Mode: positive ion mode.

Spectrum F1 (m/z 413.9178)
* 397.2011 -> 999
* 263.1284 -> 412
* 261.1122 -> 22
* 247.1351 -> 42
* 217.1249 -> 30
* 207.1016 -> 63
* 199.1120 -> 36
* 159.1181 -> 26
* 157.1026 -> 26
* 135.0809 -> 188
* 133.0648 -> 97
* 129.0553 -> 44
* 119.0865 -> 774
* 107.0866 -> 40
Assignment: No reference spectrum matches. No formula scored well. Small ions: 135.0809 C9H11O+, 119.0865 C9H11+. Elutes at 49 s.

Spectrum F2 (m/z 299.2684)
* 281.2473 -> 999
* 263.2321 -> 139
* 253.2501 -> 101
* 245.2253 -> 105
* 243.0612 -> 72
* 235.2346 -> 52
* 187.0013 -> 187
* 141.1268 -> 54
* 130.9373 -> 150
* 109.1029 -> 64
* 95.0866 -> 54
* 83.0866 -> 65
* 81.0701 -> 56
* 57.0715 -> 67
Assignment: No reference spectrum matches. No formula scored well. Small ions: 95.0866 C7H11+, 83.0866 C6H11+, 81.0701 C6H9+. Elutes at 64 s.

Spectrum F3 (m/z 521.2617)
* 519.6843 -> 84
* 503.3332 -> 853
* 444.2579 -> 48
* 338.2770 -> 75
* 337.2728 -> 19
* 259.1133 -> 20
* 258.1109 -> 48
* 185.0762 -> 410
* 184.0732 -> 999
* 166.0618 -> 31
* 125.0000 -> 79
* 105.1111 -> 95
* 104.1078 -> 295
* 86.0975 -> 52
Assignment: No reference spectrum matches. No formula scored well. Small ions: 104.1078 C5H14NO+, 86.0975 C5H12N+. Often a marker: 104.1078 (choline); isomers are possible. Elutes at 86 s.

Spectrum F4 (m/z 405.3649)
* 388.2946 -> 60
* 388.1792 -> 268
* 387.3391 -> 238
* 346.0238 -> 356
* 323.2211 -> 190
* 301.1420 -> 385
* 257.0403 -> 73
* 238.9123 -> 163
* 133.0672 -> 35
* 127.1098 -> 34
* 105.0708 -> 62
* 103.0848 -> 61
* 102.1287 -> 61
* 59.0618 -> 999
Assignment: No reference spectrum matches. No formula scored well. Small ions: 105.0708 C8H9+, 102.1287 C6H16N+. Elutes at 170 s.

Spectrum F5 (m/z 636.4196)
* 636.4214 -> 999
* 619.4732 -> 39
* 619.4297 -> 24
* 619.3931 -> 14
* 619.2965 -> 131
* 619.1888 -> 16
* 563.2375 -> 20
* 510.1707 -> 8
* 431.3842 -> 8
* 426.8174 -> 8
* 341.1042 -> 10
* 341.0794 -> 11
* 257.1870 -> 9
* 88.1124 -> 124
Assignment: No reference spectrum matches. No formula scored well. Mass differences fit NH3 to 619.3931. Small ions: 88.1124 C5H14N+. Elutes at 303 s.

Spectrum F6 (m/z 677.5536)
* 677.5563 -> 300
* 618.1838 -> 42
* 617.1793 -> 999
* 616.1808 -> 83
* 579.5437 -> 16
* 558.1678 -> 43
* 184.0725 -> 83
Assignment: Tentative composition C37H78N2O6P+. A better scan would help confirm this. Elutes at 329 s.

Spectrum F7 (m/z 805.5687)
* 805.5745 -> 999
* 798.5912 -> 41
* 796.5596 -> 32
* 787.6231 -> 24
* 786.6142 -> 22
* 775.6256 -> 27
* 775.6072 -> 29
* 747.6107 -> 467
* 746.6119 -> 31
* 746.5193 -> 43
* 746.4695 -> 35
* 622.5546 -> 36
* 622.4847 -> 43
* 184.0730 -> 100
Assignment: Tentative composition C45H83NaO8P+. Another ion of the same compound would help confirm this. Elutes at 419 s.

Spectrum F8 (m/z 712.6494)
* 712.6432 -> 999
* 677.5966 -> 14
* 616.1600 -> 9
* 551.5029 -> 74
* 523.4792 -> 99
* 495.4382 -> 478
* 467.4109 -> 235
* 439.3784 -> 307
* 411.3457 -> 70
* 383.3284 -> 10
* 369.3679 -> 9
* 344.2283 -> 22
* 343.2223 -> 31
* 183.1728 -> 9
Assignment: Tentative composition C43H86NO6+. Elutes at 572 s.

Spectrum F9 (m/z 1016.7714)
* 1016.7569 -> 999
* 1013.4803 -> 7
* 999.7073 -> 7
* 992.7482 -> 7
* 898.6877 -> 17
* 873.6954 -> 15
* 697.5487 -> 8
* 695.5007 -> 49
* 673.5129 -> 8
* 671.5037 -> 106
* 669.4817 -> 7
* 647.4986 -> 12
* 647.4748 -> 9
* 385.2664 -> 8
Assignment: Tentative composition C67H102NO6+. Elutes at 592 s.

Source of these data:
This injection: run type: pooled QC
Project: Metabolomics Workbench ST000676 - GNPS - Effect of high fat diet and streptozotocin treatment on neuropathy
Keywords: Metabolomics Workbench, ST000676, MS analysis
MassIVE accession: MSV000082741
